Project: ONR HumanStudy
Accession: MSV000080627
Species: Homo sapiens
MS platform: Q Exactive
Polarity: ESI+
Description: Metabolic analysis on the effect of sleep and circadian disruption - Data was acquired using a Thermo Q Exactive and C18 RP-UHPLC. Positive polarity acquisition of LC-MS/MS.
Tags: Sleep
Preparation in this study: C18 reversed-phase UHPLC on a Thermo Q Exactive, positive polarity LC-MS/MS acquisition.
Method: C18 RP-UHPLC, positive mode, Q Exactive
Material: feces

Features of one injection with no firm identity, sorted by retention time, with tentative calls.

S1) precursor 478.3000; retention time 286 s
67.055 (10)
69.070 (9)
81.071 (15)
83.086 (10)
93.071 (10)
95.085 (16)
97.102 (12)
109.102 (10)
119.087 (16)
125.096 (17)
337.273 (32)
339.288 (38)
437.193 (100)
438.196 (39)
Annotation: C23H44NO9+; most likely C23H40O9 as [M+NH4]+. No structure assigned. This scan alone may not settle the call. Estimated probability 0.87.
Annotated peaks: 339.288 C21H39O3+; 337.273 C21H37O3+; 125.096 C8H13O+; 119.087 C9H11+; 109.102 C8H13+; 97.102 C7H13+; 95.085 C7H11+; 93.071 C7H9+; 83.086 C6H11+; 81.071 C6H9+; 69.070 C5H9+; 67.055 C5H7+

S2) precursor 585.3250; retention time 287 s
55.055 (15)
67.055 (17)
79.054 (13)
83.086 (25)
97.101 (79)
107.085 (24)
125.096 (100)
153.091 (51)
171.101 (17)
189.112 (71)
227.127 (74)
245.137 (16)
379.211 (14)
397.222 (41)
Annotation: Best ion formula, uncertain: C30H49O11+.
Annotated peaks: 397.222 C21H33O7+; 379.211 C21H31O6+; 245.137 C12H21O5+; 227.127 C12H19O4+; 189.112 C9H17O4+; 171.101 C9H15O3+; 153.091 C9H13O2+; 125.096 C8H13O+; 107.085 C8H11+; 97.101 C7H13+; 83.086 C6H11+; 79.054 C6H7+; 67.055 C5H7+; 55.055 C4H7+

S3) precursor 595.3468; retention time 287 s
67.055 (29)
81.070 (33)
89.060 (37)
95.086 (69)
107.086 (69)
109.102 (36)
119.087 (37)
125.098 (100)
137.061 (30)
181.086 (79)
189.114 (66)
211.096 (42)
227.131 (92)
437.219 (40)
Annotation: Fragments with one fitting formula: 119.087 C9H11+, 109.102 C8H13+, 107.086 C8H11+, 95.086 C7H11+, 89.060 C4H9O2+, 81.070 C6H9+, 67.055 C5H7+. No formula scored well. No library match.

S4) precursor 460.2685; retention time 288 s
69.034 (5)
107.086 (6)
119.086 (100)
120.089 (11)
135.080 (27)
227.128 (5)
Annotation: C26H38NO6+; most likely C26H34O6 as [M+NH4]+. No structure assigned. This scan alone may not settle the call. Estimated probability 0.72.
Annotated peaks: 227.128 C12H19O4+; 135.080 C9H11O+; 119.086 C9H11+; 107.086 C8H11+; 69.034 C4H5O+

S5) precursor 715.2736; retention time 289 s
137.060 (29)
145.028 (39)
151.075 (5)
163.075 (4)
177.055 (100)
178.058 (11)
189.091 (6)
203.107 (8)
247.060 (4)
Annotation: Best ion formula, uncertain: C40H43O12+. Likely class: Dibenzylbutane lignans. Estimated probability 0.88.
Annotated peaks: 247.060 C13H11O5+; 203.107 C13H15O2+; 189.091 C12H13O2+; 177.055 C10H9O3+; 163.075 C10H11O2+; 151.075 C9H11O2+; 145.028 C9H5O2+; 137.060 C8H9O2+

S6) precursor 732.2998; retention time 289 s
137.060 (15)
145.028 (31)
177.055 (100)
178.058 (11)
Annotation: [M+NH4]+ of C40H42O12; best candidate, uncertain: COc1cc(C=CC(=O)OCC(Cc2ccc(O)c(OC)c2)C(COC(=O)C=Cc2ccc(O)c(OC)c2)Cc2ccc(O)c(OC)c2)ccc1O. Likely class: Dibenzylbutane lignans. Estimated probability 0.65.
Chance of each structure for C40H42O12 [M+NH4]+: 0.65 COc1cc(C=CC(=O)OCC(Cc2ccc(O)c(OC)c2)C(COC(=O)C=Cc2ccc(O)c(OC)c2)Cc2ccc(O)c(OC)c2)ccc1O; 0.07 COc1ccc(C=CC(=O)OCC(Cc2ccc(O)c(OC)c2)C(COC(=O)C=Cc2ccc(O)c(OC)c2)Cc2ccc(O)c(OC)c2)cc1O; 0.28 not listed
Annotated peaks: 177.055 C10H9O3+; 145.028 C9H5O2+; 137.060 C8H9O2+

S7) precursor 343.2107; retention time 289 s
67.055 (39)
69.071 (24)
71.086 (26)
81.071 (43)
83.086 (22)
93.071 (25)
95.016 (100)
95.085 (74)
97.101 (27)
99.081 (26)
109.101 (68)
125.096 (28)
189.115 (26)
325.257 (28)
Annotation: C18H31O6+; most likely C18H30O6 as [M+H]+. No structure assigned. Estimated probability 0.83.
Annotated peaks: 125.096 C8H13O+; 109.101 C8H13+; 99.081 C6H11O+; 97.101 C7H13+; 95.085 C7H11+; 93.071 C7H9+; 83.086 C6H11+; 81.071 C6H9+; 71.086 C5H11+; 69.071 C5H9+; 67.055 C5H7+

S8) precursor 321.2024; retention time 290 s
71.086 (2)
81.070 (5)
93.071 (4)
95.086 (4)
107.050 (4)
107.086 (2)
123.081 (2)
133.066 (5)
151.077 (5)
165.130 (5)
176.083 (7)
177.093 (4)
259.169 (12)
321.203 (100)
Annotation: Best ion formula, uncertain: C17H30NaO4+.

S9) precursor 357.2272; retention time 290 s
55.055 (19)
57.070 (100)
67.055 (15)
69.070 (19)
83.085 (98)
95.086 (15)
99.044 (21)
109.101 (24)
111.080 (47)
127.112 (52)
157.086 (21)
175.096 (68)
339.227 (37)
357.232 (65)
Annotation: Formula candidates: C19H33O6+, score 0.63. If right, neutral C19H32O6, [M+H]+. If C19H33O6+: main product ions: 175.096 C8H15O4+, 157.086 C8H13O3+, 127.112 C8H15O+, 111.080 C7H11O+, 109.101 C8H13+, 99.044 C5H7O2+, 95.086 C7H11+, 83.085 C6H11+, 69.070 C5H9+, 67.055 C5H7+, 57.070 C4H9+, 55.055 C4H7+. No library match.

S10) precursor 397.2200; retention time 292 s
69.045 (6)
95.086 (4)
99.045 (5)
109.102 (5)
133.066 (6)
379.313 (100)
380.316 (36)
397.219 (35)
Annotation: Fragments with one fitting formula: 109.102 C8H13+, 69.045 C3H5N2+. No formula scored well. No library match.

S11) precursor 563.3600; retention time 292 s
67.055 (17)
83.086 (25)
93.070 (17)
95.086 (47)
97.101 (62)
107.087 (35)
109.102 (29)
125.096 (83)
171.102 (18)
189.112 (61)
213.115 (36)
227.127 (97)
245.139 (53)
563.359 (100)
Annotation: Best ion formula, uncertain: C30H52NaO8+. This scan alone may not settle the call. Estimated probability 0.52.
Annotated peaks: 563.359 C30H52NaO8+ precursor; 245.139 C12H21O5+; 227.127 C12H19O4+; 189.112 C9H17O4+; 171.102 C9H15O3+; 125.096 C8H13O+; 109.102 C8H13+; 107.087 C8H11+; 97.101 C7H13+; 95.086 C7H11+; 93.070 C7H9+; 83.086 C6H11+; 67.055 C5H7+

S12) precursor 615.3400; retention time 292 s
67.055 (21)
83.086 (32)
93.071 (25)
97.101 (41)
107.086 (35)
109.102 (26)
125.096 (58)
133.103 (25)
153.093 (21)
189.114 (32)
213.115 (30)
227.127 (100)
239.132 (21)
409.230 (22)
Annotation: Fragments with one fitting formula: 109.102 C8H13+, 107.086 C8H11+, 97.101 C7H13+, 93.071 C7H9+, 83.086 C6H11+, 67.055 C5H7+. No formula scored well. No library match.

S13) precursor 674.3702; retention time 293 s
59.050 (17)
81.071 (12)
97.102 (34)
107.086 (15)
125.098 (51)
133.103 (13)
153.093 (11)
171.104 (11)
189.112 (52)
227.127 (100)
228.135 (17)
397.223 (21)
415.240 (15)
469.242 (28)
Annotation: Best ion formula, uncertain: C33H56NO13+. This ion alone may not settle the call. Estimated probability 0.57.
Annotated peaks: 469.242 C24H37O9+; 397.223 C21H33O7+; 227.127 C12H19O4+; 189.112 C9H17O4+; 107.086 C8H11+; 97.102 C7H13+; 81.071 C6H9+; 59.050 C3H7O+

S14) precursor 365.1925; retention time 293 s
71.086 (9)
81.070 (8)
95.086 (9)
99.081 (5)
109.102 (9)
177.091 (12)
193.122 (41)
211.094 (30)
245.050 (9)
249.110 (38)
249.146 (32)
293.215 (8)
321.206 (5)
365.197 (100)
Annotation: Best ion formula, uncertain: C18H30NaO6+. This ion alone may not settle the call. Estimated probability 0.73.
Annotated peaks: 365.197 C18H30NaO6+ precursor; 321.206 C17H30NaO4+; 249.146 C13H22NaO3+; 249.110 C12H18NaO4+; 211.094 C9H16NaO4+; 193.122 C12H17O2+; 177.091 C11H13O2+; 109.102 C8H13+; 99.081 C6H11O+; 95.086 C7H11+; 81.070 C6H9+; 71.086 C5H11+

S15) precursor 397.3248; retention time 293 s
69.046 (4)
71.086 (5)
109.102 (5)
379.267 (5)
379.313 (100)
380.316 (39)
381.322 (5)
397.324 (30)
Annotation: Mass differences fit H2O to 379.313. Fragments with one fitting formula: 109.102 C8H13+, 71.086 C5H11+. No formula scored well. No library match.

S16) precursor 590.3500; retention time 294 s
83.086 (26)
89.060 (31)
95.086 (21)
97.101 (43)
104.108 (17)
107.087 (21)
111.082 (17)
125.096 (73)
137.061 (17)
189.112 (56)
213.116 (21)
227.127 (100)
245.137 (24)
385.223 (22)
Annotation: Best ion formula, uncertain: C29H52NO11+. This scan alone may not settle the call. Estimated probability 0.82.
Annotated peaks: 385.223 C20H33O7+; 245.137 C12H21O5+; 227.127 C12H19O4+; 189.112 C9H17O4+; 125.096 C8H13O+; 111.082 C7H11O+; 107.087 C8H11+; 97.101 C7H13+; 95.086 C7H11+; 89.060 C4H9O2+; 83.086 C6H11+

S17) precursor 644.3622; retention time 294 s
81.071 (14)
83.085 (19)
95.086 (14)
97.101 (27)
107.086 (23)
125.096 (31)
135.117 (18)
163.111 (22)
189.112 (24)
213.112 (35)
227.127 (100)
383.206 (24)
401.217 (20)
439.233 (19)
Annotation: Fragments with one fitting formula: 135.117 C10H15+, 107.086 C8H11+, 97.101 C7H13+, 95.086 C7H11+, 83.085 C6H11+, 81.071 C6H9+. Formula candidates: C32H54NO12+, score 0.24. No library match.

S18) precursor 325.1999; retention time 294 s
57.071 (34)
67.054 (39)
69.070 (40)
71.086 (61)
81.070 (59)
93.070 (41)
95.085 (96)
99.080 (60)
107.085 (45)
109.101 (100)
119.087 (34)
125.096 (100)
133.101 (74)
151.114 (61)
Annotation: Best ion formula, uncertain: C18H29O5+. Estimated probability 0.85.
Annotated peaks: 133.101 C10H13+; 125.096 C8H13O+; 109.101 C8H13+; 107.085 C8H11+; 99.080 C6H11O+; 95.085 C7H11+; 93.070 C7H9+; 81.070 C6H9+; 71.086 C5H11+; 69.070 C5H9+; 67.054 C5H7+; 57.071 C4H9+

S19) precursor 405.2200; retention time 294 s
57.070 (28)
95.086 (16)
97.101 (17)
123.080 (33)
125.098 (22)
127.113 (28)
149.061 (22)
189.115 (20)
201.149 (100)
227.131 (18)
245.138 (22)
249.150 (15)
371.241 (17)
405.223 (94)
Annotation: Fragments with one fitting formula: 97.101 C7H13+, 95.086 C7H11+, 57.070 C4H9+. No formula scored well. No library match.

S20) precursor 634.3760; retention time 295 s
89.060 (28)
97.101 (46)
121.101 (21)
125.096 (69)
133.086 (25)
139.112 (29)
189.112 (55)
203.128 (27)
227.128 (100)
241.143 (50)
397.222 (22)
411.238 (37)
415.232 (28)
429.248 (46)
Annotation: Best ion formula, uncertain: C31H56NO12+.
Annotated peaks: 429.248 C22H37O8+; 415.232 C21H35O8+; 411.238 C22H35O7+; 397.222 C21H33O7+; 241.143 C13H21O4+; 227.128 C12H19O4+; 203.128 C10H19O4+; 189.112 C9H17O4+; 139.112 C9H15O+; 133.086 C6H13O3+; 125.096 C8H13O+; 121.101 C9H13+; 97.101 C7H13+; 89.060 C4H9O2+

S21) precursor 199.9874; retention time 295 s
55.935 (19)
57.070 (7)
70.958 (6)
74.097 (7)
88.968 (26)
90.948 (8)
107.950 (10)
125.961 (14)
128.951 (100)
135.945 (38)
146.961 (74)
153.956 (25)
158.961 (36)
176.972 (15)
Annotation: Likely inorganic or metal-containing ion. Estimated probability 0.80.

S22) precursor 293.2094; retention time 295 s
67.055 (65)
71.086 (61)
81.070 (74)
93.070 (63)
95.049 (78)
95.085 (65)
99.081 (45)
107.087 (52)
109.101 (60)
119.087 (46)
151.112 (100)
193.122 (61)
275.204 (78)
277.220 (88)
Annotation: Fragments with one fitting formula: 109.101 C8H13+, 99.081 C6H11O+, 95.085 C7H11+, 93.070 C7H9+, 81.070 C6H9+, 71.086 C5H11+, 67.055 C5H7+. No formula scored well. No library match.

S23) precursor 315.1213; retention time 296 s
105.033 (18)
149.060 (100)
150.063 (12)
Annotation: [M+H]+ of C18H18O5, probably Diethylene glycol dibenzoate, O=C(OCCOCCOC(=O)c1ccccc1)c1ccccc1. Estimated probability 0.84.
Chance of each structure for C18H18O5 [M+H]+: 0.84 Diethylene glycol dibenzoate, O=C(OCCOCCOC(=O)c1ccccc1)c1ccccc1; 0.16 not listed
Annotated peaks: 149.060 C9H9O2+ (*CCOC(=O)c1ccccc1); 105.033 C7H5O+ benzoyl

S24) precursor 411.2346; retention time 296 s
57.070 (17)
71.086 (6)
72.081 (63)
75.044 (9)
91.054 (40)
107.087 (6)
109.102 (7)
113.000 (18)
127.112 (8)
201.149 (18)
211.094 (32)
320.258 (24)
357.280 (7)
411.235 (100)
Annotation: Best ion formula, uncertain: C20H36NaO7+. This scan alone may not settle the call. Estimated probability 0.80.
Annotated peaks: 411.235 C20H36NaO7+ precursor; 211.094 C9H16NaO4+; 201.149 C11H21O3+; 127.112 C8H15O+; 109.102 C8H13+; 107.087 C8H11+; 91.054 C7H7+; 75.044 C3H7O2+; 71.086 C5H11+; 57.070 C4H9+

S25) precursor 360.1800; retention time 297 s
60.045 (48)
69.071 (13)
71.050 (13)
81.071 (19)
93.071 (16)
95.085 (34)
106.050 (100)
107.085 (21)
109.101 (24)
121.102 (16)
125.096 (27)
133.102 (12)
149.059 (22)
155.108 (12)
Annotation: Best ion formula, uncertain: C20H26NO5+. This spectrum alone may not be enough to confirm it. Estimated probability 0.64.
Annotated peaks: 149.059 C9H9O2+; 133.102 C10H13+; 125.096 C8H13O+; 121.102 C9H13+; 109.101 C8H13+; 107.085 C8H11+; 95.085 C7H11+; 93.071 C7H9+; 81.071 C6H9+; 71.050 C4H7O+; 69.071 C5H9+

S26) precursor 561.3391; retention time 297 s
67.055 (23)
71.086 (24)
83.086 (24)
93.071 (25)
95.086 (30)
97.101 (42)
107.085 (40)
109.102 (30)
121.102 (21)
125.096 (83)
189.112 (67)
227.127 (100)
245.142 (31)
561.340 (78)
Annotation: Best ion formula, uncertain: C30H50NaO8+. This spectrum alone may not be enough to confirm it. Estimated probability 0.52.
Annotated peaks: 561.340 C30H50NaO8+ precursor; 189.112 C9H17O4+; 125.096 C8H13O+; 121.102 C9H13+; 109.102 C8H13+; 107.085 C8H11+; 97.101 C7H13+; 95.086 C7H11+; 93.071 C7H9+; 83.086 C6H11+; 71.086 C5H11+; 67.055 C5H7+

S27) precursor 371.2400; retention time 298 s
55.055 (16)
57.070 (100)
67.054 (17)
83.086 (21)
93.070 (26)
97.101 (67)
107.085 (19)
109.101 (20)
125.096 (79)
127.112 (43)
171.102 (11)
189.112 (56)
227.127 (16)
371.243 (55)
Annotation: Best ion formula, uncertain: C20H35O6+. Estimated probability 0.88.
Annotated peaks: 371.243 C20H35O6+ precursor; 227.127 C12H19O4+; 189.112 C9H17O4+; 171.102 C9H15O3+; 127.112 C8H15O+; 125.096 C8H13O+; 109.101 C8H13+; 107.085 C8H11+; 97.101 C7H13+; 93.070 C7H9+; 83.086 C6H11+; 67.054 C5H7+; 57.070 C4H9+; 55.055 C4H7+

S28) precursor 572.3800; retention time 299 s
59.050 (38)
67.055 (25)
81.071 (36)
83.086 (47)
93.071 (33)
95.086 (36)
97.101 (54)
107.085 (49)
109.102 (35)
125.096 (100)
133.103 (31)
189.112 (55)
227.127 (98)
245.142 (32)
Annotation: Fragments with one fitting formula: 109.102 C8H13+, 107.085 C8H11+, 97.101 C7H13+, 95.086 C7H11+, 93.071 C7H9+, 83.086 C6H11+, 81.071 C6H9+, 67.055 C5H7+, 59.050 C3H7O+. Formula candidates: C30H54NO9+, score 0.46. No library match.

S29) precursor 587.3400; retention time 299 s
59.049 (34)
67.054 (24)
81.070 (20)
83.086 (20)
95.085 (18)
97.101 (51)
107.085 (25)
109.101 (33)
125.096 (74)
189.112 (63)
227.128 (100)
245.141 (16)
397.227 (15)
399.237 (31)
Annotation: Best ion formula, uncertain: C30H51O11+.
Annotated peaks: 399.237 C21H35O7+; 227.128 C12H19O4+; 189.112 C9H17O4+; 125.096 C8H13O+; 109.101 C8H13+; 107.085 C8H11+; 97.101 C7H13+; 95.085 C7H11+; 83.086 C6H11+; 81.070 C6H9+; 67.054 C5H7+; 59.049 C3H7O+
